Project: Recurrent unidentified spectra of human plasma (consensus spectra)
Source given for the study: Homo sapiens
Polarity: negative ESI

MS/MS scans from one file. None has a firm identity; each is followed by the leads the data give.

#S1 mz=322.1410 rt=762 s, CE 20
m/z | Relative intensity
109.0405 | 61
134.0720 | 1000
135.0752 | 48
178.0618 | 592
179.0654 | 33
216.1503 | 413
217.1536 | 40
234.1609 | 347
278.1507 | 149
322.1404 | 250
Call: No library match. Ranked ion formulas (unconfirmed): C15H20N3O5- (72% of fragment height). Top candidate: [M-H]- of C15H21N3O5. If C15H20N3O5-: assigned ions: 278.1507 C14H20N3O3-, 234.1609 C13H20N3O-, 216.1503 C13H18N3-, 178.0618 C8H8N3O2-, 134.0720 C7H8N3-, 109.0405 C5H5N2O-. Neutral losses: CO2 to 278.1507.

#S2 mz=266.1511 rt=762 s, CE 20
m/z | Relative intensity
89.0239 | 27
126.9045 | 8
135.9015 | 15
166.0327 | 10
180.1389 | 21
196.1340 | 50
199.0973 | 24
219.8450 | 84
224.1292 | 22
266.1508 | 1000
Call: C13H20N3O3-; most likely C13H21N3O3 as [M-H]-. No structure assigned.

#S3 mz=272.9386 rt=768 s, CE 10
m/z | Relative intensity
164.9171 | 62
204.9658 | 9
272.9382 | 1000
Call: Reads as inorganic or metal-containing ion. This scan alone may not settle the call. Confidence 0.78.

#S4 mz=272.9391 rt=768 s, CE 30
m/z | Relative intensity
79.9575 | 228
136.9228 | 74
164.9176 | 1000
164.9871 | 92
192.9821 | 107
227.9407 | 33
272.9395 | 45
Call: Reads as inorganic or metal-containing ion. Confidence 0.80.

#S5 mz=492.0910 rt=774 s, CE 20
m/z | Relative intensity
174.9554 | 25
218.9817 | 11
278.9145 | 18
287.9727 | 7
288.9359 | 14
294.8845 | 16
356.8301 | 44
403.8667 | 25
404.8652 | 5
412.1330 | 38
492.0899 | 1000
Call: Reads as inorganic or metal-containing ion. Confidence 0.65.

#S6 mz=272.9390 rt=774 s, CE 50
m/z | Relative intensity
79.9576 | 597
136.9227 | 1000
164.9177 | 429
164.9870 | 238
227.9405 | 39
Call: Reads as inorganic or metal-containing ion. Confidence 0.80.

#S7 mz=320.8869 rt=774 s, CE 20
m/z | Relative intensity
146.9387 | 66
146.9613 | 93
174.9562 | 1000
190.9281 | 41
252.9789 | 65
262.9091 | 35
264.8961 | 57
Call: Reads as inorganic or metal-containing ion. Confidence 0.80.

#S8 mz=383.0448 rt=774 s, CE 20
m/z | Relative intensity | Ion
303.0874 | 1000 | C16H15O6- (SO3 lost)
304.0908 | 129 | 
310.0159 | 138 | C13H10O7S-•
314.9501 | 43 | 
339.0172 | 81 | C14H11O8S- (C2H4O lost)
383.0441 | 918 | C16H15O9S- precursor
Call: C16H15O9S-; most likely C16H16O9S as [M-H]-. No structure assigned. Confidence 0.90.
